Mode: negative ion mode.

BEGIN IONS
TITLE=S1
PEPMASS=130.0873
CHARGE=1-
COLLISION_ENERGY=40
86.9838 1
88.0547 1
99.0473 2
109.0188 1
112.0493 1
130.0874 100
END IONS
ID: Ion formula C6H12NO2-; adduct and structure open. Retention 18.1 min.

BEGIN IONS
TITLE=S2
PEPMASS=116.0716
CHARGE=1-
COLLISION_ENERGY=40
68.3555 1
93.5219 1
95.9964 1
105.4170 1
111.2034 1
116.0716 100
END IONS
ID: Best ion formula, uncertain: C5H10NO2-. This scan alone may not settle the call. Retention 18.2 min.

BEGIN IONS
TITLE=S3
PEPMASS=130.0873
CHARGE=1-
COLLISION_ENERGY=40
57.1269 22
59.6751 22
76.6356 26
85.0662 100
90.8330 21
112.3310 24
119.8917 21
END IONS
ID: Ion formula C6H12NO2-; adduct and structure open. This scan alone may not settle the call. Much of the strong signal is not assigned to this ion. Retention 17.5 min.

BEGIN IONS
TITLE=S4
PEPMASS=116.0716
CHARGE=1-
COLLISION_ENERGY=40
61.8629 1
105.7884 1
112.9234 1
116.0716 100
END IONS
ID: Ion formula C5H10NO2-; adduct and structure open. This scan alone may not settle the call. Retention 17.6 min.

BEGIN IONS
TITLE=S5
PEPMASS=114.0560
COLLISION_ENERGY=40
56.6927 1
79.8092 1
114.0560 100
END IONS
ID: Best ion formula, uncertain: C5H8NO2-. This scan alone may not settle the call. Retention 17.2 min.

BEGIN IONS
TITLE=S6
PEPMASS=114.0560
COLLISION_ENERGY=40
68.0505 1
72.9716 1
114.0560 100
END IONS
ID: Ion formula C5H8NO2-; adduct and structure open. This scan alone may not settle the call. Retention 18.3 min.
Annotated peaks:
  68.0505 C4H6N- loss of CH2O2
  114.0560 precursor

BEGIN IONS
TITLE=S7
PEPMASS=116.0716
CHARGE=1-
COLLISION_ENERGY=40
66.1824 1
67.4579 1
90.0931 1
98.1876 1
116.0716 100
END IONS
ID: Ion formula C5H10NO2-; adduct and structure open. This scan alone may not settle the call. Retention 17.4 min.

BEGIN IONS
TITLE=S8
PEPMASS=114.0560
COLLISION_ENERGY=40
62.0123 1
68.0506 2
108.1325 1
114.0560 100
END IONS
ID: Ion formula C5H8NO2-; adduct and structure open. Retention 18.5 min.

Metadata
Organism: Mus musculus
Mass spectrometer: Thermo Q Exactive Orbitrap
Extract: 80% methanol
Genotype: wild type
Strain: Rx-GFP knock-in EB5 embryonic stem cell line
Material: embryonic stem cell derived eye organoids
Treatment: none (no isotopic labeling)
Dataset: Natural abundance of isotopic metabolite detection in mouse eye orgnaoids.
